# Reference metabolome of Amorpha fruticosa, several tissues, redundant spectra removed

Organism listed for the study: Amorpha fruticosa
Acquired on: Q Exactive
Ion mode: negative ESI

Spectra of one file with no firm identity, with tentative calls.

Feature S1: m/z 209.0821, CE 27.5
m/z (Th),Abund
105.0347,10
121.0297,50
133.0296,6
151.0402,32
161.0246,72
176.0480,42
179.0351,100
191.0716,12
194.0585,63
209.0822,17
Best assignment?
Likely Sinapyl alcohol, COc1cc(C=CCO)cc(OC)c1O (C11H14O4, [M-H]-). (p = 0.79).
Peak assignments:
  209.0822 C11H13O4- (precursor)
  194.0585 C10H10O4-•
  191.0716 C11H11O3- (H2O lost)
  179.0351 C9H7O4- (C2H6 lost)
  176.0480 C10H8O3-•
  161.0246 C9H5O3- (C2H8O lost)
  151.0402 C8H7O3- (C3H6O lost)
  133.0296 C8H5O2- (C3H8O2 lost)
  121.0297 C7H5O2- (C4H8O2 lost)
  105.0347 C7H5O-
Ranked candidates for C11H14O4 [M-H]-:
  Sinapyl alcohol, COc1cc(C=CCO)cc(OC)c1O 79%
  none of these 21%

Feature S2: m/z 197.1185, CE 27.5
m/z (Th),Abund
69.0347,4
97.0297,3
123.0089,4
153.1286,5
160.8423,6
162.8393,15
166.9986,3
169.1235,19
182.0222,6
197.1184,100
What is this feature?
Composition C11H17O3-; not identified further.

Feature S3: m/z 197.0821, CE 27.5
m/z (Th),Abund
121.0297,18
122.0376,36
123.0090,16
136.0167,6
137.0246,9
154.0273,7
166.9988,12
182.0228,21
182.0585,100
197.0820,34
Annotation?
Tentatively 3-(4-hydroxy-3-methoxyphenyl)propane-1,2-diol, COc1cc(CC(O)CO)ccc1O or a related isomer (C10H14O4, [M-H]-). Likely class: Phenols. (p = 0.51).
Peak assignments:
  197.0820 C10H13O4- (precursor)
  182.0585 C9H10O4-•
  137.0246 C7H5O3- (C3H8O lost)
  122.0376 C7H6O2-•
  121.0297 C7H5O2- (C3H8O2 lost)
Ranked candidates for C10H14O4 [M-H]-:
  3-(4-hydroxy-3-methoxyphenyl)propane-1,2-diol, COc1cc(CC(O)CO)ccc1O 40%
  none of these 60%

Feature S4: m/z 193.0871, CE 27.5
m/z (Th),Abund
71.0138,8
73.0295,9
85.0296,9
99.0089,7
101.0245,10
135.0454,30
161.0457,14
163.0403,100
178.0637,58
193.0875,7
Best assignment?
Tentatively Methoxyeugenol, C=CCc1cc(OC)c(O)c(OC)c1 (C11H14O3, [M-H]-). Likely class: Phenols. (p = 0.57).
Peak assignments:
  193.0875 C11H13O3- (precursor)
  178.0637 C10H10O3-•
  163.0403 C9H7O3- (C2H6 lost)
  135.0454 C8H7O2- (C3H6O lost)
  101.0245 C4H5O3- (C7H8 lost)
  99.0089 C4H3O3- (C7H10 lost)
  85.0296 C4H5O2-
  73.0295 C3H5O2-
  71.0138 C3H3O2-
Ranked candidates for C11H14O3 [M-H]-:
  Methoxyeugenol, C=CCc1cc(OC)c(O)c(OC)c1 57%
  none of these 43%

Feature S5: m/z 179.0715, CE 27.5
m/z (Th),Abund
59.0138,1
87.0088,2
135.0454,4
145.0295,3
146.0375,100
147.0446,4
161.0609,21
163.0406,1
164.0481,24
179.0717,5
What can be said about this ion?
Likely Coniferyl alcohol, COc1cc(C=CCO)ccc1O (C10H12O3, [M-H]-). (p = 0.80).
Peak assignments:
  179.0717 C10H11O3- (precursor)
  164.0481 C9H8O3-•
  161.0609 C10H9O2- (H2O lost)
  146.0375 C9H6O2-•
Ranked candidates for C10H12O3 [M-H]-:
  Coniferyl alcohol, COc1cc(C=CCO)ccc1O 80%
  4-[(E)-3-hydroxyprop-1-enyl]-3-methoxyphenol, COc1cc(O)ccc1C=CCO 5%
  5-[(E)-3-hydroxyprop-1-enyl]-2-methoxyphenol, COc1ccc(C=CCO)cc1O 4%
  none of these 11%

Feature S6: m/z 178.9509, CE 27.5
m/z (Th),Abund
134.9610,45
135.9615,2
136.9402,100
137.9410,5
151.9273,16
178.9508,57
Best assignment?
Reads as inorganic or metal-containing ion. (p = 0.80)

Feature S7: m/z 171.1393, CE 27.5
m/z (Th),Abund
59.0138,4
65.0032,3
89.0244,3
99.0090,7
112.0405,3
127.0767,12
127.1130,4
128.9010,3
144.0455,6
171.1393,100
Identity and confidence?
Tentative composition C10H19O2-.

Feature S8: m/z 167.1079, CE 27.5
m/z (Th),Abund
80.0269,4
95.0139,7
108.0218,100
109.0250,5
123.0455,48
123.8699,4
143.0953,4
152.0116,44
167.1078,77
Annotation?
Composition C10H15O2-; not identified further.

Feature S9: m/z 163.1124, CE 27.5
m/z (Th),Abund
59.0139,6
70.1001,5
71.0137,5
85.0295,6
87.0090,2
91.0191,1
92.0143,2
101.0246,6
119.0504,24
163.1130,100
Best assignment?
Tentative composition C11H15O-.

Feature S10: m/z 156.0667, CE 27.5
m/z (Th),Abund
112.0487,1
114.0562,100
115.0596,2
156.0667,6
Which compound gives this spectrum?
Likely N-acetylproline, CC(=O)N1CCCC1C(=O)O (C7H11NO3, [M-H]-). (p = 0.87).
Peak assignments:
  156.0667 C7H10NO3- (precursor)
  114.0562 C5H8NO2- (C2H2O lost)
Ranked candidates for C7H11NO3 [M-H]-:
  N-acetylproline, CC(=O)N1CCCC1C(=O)O 87%
  none of these 13%

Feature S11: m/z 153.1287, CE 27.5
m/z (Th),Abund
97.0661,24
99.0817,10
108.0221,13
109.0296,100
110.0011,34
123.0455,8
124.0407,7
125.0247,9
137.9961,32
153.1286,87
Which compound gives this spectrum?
Likely formula C10H18O ([M-H]-, ion C10H17O-). Much of the strong signal is not assigned to this ion.

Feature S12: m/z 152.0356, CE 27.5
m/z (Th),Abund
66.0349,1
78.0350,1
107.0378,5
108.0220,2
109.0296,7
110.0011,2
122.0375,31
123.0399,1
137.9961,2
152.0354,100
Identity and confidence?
Composition C7H6NO3-; not identified further.

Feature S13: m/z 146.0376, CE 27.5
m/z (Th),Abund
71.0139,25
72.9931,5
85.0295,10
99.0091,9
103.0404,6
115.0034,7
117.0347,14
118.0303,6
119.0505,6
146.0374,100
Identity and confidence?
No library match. No formula scored well.

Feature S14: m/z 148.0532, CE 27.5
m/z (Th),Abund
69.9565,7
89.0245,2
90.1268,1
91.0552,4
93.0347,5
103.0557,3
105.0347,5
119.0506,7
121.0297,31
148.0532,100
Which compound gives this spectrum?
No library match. No formula scored well. Low-mass fragments fit 103.0557 C8H7-, 93.0347 C6H5O-, 91.0552 C7H7-.

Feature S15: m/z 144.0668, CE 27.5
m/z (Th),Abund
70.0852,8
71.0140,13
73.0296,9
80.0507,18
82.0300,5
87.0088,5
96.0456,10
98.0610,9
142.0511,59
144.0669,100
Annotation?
Composition C6H10NO3-; not identified further.
